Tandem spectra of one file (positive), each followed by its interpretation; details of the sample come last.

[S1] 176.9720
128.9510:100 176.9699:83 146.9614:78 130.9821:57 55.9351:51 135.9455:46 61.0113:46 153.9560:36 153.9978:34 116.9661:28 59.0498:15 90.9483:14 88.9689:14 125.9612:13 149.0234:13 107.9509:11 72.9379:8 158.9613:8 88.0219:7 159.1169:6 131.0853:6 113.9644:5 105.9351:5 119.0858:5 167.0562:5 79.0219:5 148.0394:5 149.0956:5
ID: Reads as inorganic or metal-containing ion. Estimated probability 0.80. Retention time: 77 s.

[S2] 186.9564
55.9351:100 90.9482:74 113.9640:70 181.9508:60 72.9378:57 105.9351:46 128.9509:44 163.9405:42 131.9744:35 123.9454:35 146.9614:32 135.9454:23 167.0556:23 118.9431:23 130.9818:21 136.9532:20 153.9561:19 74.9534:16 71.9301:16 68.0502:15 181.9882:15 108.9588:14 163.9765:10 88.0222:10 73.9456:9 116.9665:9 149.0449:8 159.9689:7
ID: Reads as inorganic or metal-containing ion. Estimated probability 0.80. Retention time: 77 s.

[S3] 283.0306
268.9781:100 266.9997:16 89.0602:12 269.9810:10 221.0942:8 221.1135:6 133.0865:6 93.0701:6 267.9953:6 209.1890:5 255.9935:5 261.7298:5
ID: Reads as inorganic or metal-containing ion. Estimated probability 0.80. Retention time: 81 s.

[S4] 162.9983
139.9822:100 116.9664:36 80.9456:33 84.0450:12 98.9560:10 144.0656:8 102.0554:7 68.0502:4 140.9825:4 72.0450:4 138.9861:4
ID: Reads as inorganic or metal-containing ion. Estimated probability 0.80. Retention time: 91 s.

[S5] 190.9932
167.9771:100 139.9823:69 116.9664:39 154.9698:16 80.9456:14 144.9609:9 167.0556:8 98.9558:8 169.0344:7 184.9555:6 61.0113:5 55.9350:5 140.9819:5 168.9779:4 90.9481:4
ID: Reads as inorganic or metal-containing ion. Estimated probability 0.80. Retention time: 93 s.

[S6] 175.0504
175.0504:100[precursor] 147.0552:28[C8H7N2O+ (CO lost)] 132.0807:17 132.0442:15[C8H6NO+ (HNCO lost)] 159.1043:6 125.0030:5 128.9867:5 118.0656:4 157.0408:4[C9H5N2O+ (H2O lost)] 145.0887:4 134.0238:4[C7H4NO2+ (C2H3N lost)] 146.0800:4 126.9554:3 133.0843:3 106.9923:3 158.0975:2 144.0812:2 160.0640:2 135.0314:2 148.9771:2 152.0010:2
ID: Tentatively Toluene diisocyanate, Cc1ccc(N=C=O)cc1N=C=O (C9H6N2O2, [M+H]+). Estimated probability 0.61. Retention time: 95 s.
Structure candidates for C9H6N2O2 [M+H]+, most likely first: Toluene diisocyanate, Cc1ccc(N=C=O)cc1N=C=O: 61% | toluene 2,6-diisocyanate, Cc1c(N=C=O)cccc1N=C=O: 16% | not listed: 23%

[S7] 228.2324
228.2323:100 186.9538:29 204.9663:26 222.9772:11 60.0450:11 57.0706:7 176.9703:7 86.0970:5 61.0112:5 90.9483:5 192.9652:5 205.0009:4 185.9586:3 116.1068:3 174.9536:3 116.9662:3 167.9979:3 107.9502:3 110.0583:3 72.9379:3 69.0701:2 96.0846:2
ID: Best ion formula, uncertain: C14H30NO+. Retention time: 95 s.

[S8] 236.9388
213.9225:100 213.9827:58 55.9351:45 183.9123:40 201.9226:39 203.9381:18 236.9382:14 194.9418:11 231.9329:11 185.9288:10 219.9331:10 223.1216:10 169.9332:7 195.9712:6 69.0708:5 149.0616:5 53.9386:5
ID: Reads as inorganic or metal-containing ion. Estimated probability 0.80. Retention time: 98 s.

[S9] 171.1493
89.0714:100[C3H9N2O+ (C6H10 lost)] 171.1493:88[precursor] 72.0450:81[C3H6NO+ (C6H13N lost)] 148.9770:62 83.0860:25[C6H11+ (C3H8N2O lost)] 130.9666:20 89.9404:19 107.9508:16 125.9614:12 55.0549:9[C4H7+ (C5H12N2O lost)]
ID: Tentatively 3-Cyclohexyl-1,1-dimethylurea, CN(C)C(=O)NC1CCCCC1 or a related isomer (C9H18N2O, [M+H]+). Estimated probability 0.56. Retention time: 99 s.
Structure candidates for C9H18N2O [M+H]+, most likely first: 3-Cyclohexyl-1,1-dimethylurea, CN(C)C(=O)NC1CCCCC1: 47% | not listed: 53%

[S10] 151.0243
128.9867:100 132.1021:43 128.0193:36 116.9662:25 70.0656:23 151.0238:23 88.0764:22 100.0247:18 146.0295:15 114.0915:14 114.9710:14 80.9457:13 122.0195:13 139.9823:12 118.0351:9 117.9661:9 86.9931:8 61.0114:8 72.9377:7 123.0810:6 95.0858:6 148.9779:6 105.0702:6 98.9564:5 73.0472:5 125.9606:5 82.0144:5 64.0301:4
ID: No formula scored well. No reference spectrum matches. Retention time: 102 s.

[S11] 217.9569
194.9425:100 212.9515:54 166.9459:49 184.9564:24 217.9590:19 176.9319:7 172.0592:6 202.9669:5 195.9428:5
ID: Reads as inorganic or metal-containing ion. Estimated probability 0.80. Retention time: 102 s.

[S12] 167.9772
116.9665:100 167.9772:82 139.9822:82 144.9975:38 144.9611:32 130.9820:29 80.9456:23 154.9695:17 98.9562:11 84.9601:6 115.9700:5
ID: Reads as inorganic or metal-containing ion. Estimated probability 0.80. Retention time: 105 s.

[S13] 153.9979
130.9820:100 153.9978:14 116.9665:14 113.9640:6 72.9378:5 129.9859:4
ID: Reads as inorganic or metal-containing ion. Estimated probability 0.80. Retention time: 108 s.

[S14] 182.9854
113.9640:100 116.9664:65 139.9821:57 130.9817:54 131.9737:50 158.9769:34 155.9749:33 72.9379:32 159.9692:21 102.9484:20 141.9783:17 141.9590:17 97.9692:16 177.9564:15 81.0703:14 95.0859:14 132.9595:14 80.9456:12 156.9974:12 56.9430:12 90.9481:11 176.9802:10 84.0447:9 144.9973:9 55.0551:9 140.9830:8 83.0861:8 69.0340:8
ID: Reads as inorganic or metal-containing ion. Estimated probability 0.80. Retention time: 110 s.

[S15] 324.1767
163.1078:100[C6H15N2O3+ (C6H11NO4 lost)] 162.0761:26[C6H12NO4+ (C6H14N2O3 lost)] 144.0656:16[C6H10NO3+ (C6H16N2O4 lost)] 102.0554:15[C4H8NO2+] 145.0971:10[C6H13N2O2+ (C6H13NO5 lost)] 115.0391:8[C5H7O3+] 205.1183:7[C8H17N2O4+ (C4H9NO3 lost)] 84.0450:7[C4H6NO+] 187.1075:4[C8H15N2O3+ (C4H11NO4 lost)] 68.0501:4[C4H6N+]
ID: C12H26N3O7+; most likely C12H25N3O7 as [M+H]+. No structure assigned. Likely class: Organooxygen compounds. Estimated probability 0.99. Retention time: 111 s.
Structure candidates for C12H25N3O7 [M+H]+, most likely first: 4-O-(6-Amino-6-deoxy-glucopyranosyl)-2-deoxy-streptamine, NCC1OC(OC2C(N)CC(N)C(O)C2O)C(O)C(O)C1O: 27% | Paromamine, NC1CC(N)C(OC2OC(CO)C(O)C(O)C2N)C(O)C1O: 21% | Tobramycin, fragment AB or degraded, NC1CC(N)C(OC2OC(CO)C(O)C(N)C2O)C(O)C1O: 10% | not listed: 42%

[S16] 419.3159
71.0862:100[C5H11+] 149.0234:69[C8H5O3+] 85.1018:41[C6H13+] 57.0707:34[C4H9+] 150.0267:5 148.0939:4 234.2736:4
ID: C26H43O4+; most likely C26H42O4 as [M+H]+. No structure assigned. Likely class: Benzene and substituted derivatives. Estimated probability 0.98. Retention time: 114 s.
Structure candidates for C26H42O4 [M+H]+, most likely first: Diisononyl phthalate, CC(C)CCCCCCOC(=O)c1ccccc1C(=O)OCCCCCCC(C)C: 30% | Bis(3,5,5-trimethylhexyl) phthalate, CC(CCOC(=O)c1ccccc1C(=O)OCCC(C)CC(C)(C)C)CC(C)(C)C: 5% | bis(2,4-dimethylheptyl) benzene-1,2-dicarboxylate, CCCC(C)CC(C)COC(=O)c1ccccc1C(=O)OCC(C)CC(C)CCC: 3% | not listed: 62%

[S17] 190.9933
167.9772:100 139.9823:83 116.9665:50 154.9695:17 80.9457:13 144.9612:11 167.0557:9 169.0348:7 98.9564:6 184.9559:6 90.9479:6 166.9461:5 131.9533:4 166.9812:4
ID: Reads as inorganic or metal-containing ion. Estimated probability 0.80. Retention time: 114 s.

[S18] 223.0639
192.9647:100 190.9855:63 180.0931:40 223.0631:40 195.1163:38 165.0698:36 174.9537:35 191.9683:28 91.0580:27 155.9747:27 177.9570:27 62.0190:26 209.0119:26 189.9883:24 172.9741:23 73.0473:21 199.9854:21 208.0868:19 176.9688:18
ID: Likely calcium adduct ion: CaC10H15O3+. A better scan would help confirm this. Estimated probability 0.72. Retention time: 126 s.

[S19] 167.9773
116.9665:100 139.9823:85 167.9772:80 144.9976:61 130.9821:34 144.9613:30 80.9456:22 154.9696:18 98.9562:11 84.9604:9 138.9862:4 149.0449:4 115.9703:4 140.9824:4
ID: Reads as inorganic or metal-containing ion. Estimated probability 0.80. Retention time: 126 s.

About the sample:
MS platform: Q Exactive HF
Study design: A commercial natural products pool at 5 ug/mL was analysed by LC-MS/MS with data-dependent acquisition. Individual DDA parameters (AGC target, collision energy, Top N, exclusion, isolation window, resolution, microscans) were varied to find the best settings.
Preparation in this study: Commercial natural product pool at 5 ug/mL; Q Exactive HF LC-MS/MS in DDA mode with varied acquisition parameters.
This injection: method: DDA, isolation window setting 2; dose: 5 ug/mL; material: commercial natural products pool
Project: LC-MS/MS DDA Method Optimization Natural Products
Keywords: Natural compounds, Parameters, DDA
MassIVE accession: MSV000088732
